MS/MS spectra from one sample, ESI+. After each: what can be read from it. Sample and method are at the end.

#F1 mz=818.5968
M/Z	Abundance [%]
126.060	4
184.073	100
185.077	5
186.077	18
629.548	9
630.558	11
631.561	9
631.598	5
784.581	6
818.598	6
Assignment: Tentatively the lipid PC O-40:7 (C48H84NO7P, [M+H]+). A better scan would help confirm this. (p = 0.55). It comes off at 689 s.

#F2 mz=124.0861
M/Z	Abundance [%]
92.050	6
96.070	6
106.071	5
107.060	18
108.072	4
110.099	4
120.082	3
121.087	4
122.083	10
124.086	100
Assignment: Best ion formula, uncertain: C6H10N3+. A better scan would help confirm this. It comes off at 980 s.

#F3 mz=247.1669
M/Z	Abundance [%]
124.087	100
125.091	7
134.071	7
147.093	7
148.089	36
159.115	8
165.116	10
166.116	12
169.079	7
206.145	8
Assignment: Best ion formula, uncertain: C12H19N6+. A better scan would help confirm this. (p = 0.73). It comes off at 692 s.

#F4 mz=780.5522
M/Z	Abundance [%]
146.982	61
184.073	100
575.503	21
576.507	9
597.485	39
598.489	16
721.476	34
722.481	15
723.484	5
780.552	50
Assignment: Best ion formula, uncertain: C42H80NNaO8P+. (p = 0.62). It comes off at 754 s.

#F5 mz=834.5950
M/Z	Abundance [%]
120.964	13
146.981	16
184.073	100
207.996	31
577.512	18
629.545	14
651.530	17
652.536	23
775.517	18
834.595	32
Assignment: Best ion formula, uncertain: C48H85NO8P+. (p = 0.66). It comes off at 692 s.

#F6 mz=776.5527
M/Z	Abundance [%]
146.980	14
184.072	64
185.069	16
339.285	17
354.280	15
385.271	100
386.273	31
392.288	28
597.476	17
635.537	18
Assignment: Best ion formula, uncertain: C45H79NO7P+. (p = 0.74). It comes off at 778 s.

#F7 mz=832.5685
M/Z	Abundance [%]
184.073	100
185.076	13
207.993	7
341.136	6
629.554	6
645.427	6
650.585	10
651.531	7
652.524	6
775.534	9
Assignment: Likely formula C44H82NO11P ([M+H]+, ion C44H83NO11P+). (p = 0.74). It comes off at 702 s.
Ranked candidates for C44H82NO11P [M+H]+: p-isopgf2-pc, CCCCCCCCCCCCCCCC(=O)OCC(COP(=O)([O-])OCC[N+](C)(C)C)OC(=O)CCCC=CCC1C(O)CC(O)C1C=CC(O)CCCCC: 0.15; CCCCCCCCCCCCCCCCOCC(COP(=O)([O-])OCC[N+](C)(C)C)OC(=O)CCCC=CCC1C2CC(OO2)C1C=CC(CCCCC)OO: 0.04; other: 0.81

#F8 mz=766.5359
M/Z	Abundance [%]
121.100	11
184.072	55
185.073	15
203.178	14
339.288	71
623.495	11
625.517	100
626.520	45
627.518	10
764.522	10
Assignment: Main product ions: 339.288 C21H39O3+, 203.178 C15H23+. Ion formula C43H77NO8P+; adduct and structure open. Class: Glycerophospholipids. (p = 0.99). It comes off at 749 s.

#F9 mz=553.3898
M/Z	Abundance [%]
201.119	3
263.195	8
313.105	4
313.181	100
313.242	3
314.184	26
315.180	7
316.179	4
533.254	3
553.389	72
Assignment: Best ion formula, uncertain: C30H58NaO5S+. (p = 0.71). It comes off at 757 s.
Ranked candidates for C30H58O5S [M+Na]+: Didodecyl 3,3'-sulphinylbispropionate, CCCCCCCCCCCCOC(=O)CC[S+]([O-])CCC(=O)OCCCCCCCCCCCC: 0.26; other: 0.74

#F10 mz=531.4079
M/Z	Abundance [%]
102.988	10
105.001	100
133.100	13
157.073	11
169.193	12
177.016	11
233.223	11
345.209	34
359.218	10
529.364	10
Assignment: Peaks explained: 345.209 C18H33O4S+, 133.100 C10H13+, 105.001 C3H5O2S+. Likely formula C30H58O5S ([M+H]+, ion C30H59O5S+). (p = 0.78). It comes off at 756 s.
Ranked candidates for C30H58O5S [M+H]+: Didodecyl 3,3'-sulphinylbispropionate, CCCCCCCCCCCCOC(=O)CC[S+]([O-])CCC(=O)OCCCCCCCCCCCC: 0.43; CCCCCCCCCCCCOC(=O)CCSCCC(=O)OCCCCCCC(O)CCCCC: 0.03; other: 0.54

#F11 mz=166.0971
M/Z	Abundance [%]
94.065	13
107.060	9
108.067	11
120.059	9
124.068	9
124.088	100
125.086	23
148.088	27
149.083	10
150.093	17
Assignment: Main product ions: 148.088 C8H10N3+, 107.060 C6H7N2+, 94.065 C6H8N+. Likely formula C8H11N3O ([M+H]+, ion C8H12N3O+). It comes off at 775 s.

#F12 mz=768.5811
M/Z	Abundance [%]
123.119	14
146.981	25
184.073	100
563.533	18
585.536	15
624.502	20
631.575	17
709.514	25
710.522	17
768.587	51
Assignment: Likely formula C44H82NO7P ([M+H]+, ion C44H83NO7P+). Class: Glycerophospholipids. A better scan would help confirm this. (p = 0.76). It comes off at 721 s.

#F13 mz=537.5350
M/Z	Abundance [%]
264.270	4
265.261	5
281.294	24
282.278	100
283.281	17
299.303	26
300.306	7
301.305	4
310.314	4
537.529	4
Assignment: [M+H]+ of C34H68N2O2; a weak lead is N-[2-(hexadecanoylamino)ethyl]hexadecanamide, CCCCCCCCCCCCCCCC(=O)NCCNC(=O)CCCCCCCCCCCCCCC or something close to it. A better scan would help confirm this. (p = 0.51). It comes off at 802 s.
Ranked candidates for C34H68N2O2 [M+H]+: N-[2-(hexadecanoylamino)ethyl]hexadecanamide, CCCCCCCCCCCCCCCC(=O)NCCNC(=O)CCCCCCCCCCCCCCC: 0.51; other: 0.49

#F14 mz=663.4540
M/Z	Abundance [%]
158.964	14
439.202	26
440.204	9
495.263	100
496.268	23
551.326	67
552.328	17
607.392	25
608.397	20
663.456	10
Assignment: Peaks explained: 607.392 C38H56O4P+, 551.326 C34H48O4P+, 495.263 C30H40O4P+, 439.202 C26H32O4P+. [M+H]+ of C42H63O4P; probably Tris(2,4-di-tert-butylphenyl)phosphate, CC(C)(C)c1ccc(OP(=O)(Oc2ccc(C(C)(C)C)cc2C(C)(C)C)Oc2ccc(C(C)(C)C)cc2C(C)(C)C)c(C(C)(C)C)c1 or a near isomer. Class: Organic phosphoric acids and derivatives. (p = 0.71). It comes off at 844 s.
Ranked candidates for C42H63O4P [M+H]+: Tris(2,4-di-tert-butylphenyl)phosphate, CC(C)(C)c1ccc(OP(=O)(Oc2ccc(C(C)(C)C)cc2C(C)(C)C)Oc2ccc(C(C)(C)C)cc2C(C)(C)C)c(C(C)(C)C)c1: 0.40; other: 0.60

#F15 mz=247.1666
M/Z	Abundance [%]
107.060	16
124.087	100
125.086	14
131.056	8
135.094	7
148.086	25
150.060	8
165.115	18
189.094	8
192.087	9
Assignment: Best ion formula, uncertain: C12H19N6+. A better scan would help confirm this. (p = 0.85). It comes off at 724 s.

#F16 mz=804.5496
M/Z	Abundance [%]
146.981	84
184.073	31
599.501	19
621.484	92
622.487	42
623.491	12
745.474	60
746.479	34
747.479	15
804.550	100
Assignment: Fragment formulas: 746.479 C40H70NNaO8P+, 745.474 C41H71NaO8P+, 146.981 C2H5NaO4P+. Likely formula C44H80NO8P ([M+Na]+, ion C44H80NNaO8P+). Class: Glycerophospholipids. (p = 0.80). It comes off at 749 s.

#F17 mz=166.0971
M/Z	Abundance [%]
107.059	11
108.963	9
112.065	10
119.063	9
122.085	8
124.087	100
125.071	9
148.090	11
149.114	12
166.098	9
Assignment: Main product ions: 125.071 C6H9N2O+, 124.087 C6H10N3+, 107.059 C6H7N2+. Likely formula C8H11N3O ([M+H]+, ion C8H12N3O+). (p = 0.72). It comes off at 807 s.
Ranked candidates for C8H11N3O [M+H]+: CC(=O)Nc1cc(C)cc(N)n1 (in silico): 0.05; CC(=O)Nc1ccc(C)c(N)n1 (in silico): 0.04; CC(=O)Nc1nc(N)ccc1C (in silico): 0.03; other: 0.88

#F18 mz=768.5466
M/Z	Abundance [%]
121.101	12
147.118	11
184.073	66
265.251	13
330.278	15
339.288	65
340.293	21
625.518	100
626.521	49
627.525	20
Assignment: Ion formula C43H77NO8P+; adduct and structure open. Class: Glycerophospholipids. The selected precursor is its M+2 isotope peak. (p = 0.94). It comes off at 747 s.

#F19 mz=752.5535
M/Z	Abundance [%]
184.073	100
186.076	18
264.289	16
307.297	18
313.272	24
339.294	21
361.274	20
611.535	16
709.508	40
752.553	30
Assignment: Best ion formula, uncertain: C43H79NO7P+. A better scan would help confirm this. (p = 0.72). It comes off at 713 s.

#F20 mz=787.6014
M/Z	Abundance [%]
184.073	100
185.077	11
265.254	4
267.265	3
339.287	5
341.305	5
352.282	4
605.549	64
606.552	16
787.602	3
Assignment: Ion formula C44H85NO8P+; adduct and structure open. Class: Glycerophospholipids. The selected precursor is its M+1 isotope peak. (p = 0.95). It comes off at 730 s.

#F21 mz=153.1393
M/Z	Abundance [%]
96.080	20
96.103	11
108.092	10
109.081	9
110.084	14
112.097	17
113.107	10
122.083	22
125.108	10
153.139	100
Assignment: Ion formula C9H17N2+; adduct and structure open. A better scan would help confirm this. It comes off at 977 s.

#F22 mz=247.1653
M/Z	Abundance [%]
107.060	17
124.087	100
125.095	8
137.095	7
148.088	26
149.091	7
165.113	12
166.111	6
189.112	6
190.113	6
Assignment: Assigned ions: 189.112 C10H13N4+, 165.113 C8H13N4+, 148.088 C8H10N3+, 124.087 C6H10N3+, 107.060 C6H7N2+. Best ion formula, uncertain: C12H19N6+. (p = 0.74). It comes off at 759 s.

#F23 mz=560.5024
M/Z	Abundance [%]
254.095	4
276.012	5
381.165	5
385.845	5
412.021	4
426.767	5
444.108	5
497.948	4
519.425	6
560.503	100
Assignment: Ion formula C34H67NNaO3+; adduct and structure open. Another ion of the same compound would help confirm this. It comes off at 783 s.

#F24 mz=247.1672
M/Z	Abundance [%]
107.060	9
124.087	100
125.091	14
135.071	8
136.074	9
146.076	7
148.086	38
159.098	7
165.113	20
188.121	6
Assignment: Best ion formula, uncertain: C12H19N6+. A better scan would help confirm this. (p = 0.89). It comes off at 793 s.

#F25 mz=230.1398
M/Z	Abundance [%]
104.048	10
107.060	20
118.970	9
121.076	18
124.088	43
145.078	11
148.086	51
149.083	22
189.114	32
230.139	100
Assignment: Ion formula C12H16N5+; adduct and structure open. Class: Diazines. A better scan would help confirm this. (p = 0.98). It comes off at 985 s.

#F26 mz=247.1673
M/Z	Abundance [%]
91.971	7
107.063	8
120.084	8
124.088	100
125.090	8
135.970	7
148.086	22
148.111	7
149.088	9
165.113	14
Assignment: Ion formula C16H23O2+; adduct and structure open. A better scan would help confirm this. (p = 0.95). It comes off at 857 s.

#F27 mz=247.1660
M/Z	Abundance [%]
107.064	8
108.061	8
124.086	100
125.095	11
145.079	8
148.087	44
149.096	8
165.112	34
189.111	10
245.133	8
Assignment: Best ion formula, uncertain: C11H23N2O4+. A better scan would help confirm this. Some main peaks are unassigned, so the spectrum may be mixed. It comes off at 823 s.

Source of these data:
Source: Homo sapiens
MS platform: maXis
Study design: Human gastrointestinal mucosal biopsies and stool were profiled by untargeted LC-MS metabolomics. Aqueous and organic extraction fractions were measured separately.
Method: organic extract, maXis
Material: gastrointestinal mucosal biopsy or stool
Dataset: Human dataset
MassIVE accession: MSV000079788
